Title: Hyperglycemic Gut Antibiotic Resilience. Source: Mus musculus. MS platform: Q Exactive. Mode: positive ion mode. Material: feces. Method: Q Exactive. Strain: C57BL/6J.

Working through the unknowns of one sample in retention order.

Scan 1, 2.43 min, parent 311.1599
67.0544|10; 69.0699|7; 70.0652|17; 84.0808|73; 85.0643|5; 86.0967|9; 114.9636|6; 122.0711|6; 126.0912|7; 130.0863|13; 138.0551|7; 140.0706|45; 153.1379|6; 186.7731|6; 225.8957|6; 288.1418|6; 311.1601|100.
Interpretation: Likely formula C15H22N2O5 ([M+H]+, ion C15H23N2O5+). Likely class: Carboxylic acids and derivatives.

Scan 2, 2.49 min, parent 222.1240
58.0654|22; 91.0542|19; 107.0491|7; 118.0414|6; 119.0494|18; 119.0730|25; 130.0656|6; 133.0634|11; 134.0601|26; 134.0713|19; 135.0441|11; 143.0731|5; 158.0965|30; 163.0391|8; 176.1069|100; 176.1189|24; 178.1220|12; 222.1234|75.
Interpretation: Neutral losses: CH2O2 to 176.1189. Best ion formula, uncertain: C11H16N3O2+.

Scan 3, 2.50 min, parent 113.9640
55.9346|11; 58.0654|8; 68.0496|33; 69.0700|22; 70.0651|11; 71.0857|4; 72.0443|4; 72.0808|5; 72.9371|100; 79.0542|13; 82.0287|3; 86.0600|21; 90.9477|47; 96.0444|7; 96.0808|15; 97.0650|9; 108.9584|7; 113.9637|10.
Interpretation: Likely iron adduct ion: FeC2H4NO+.
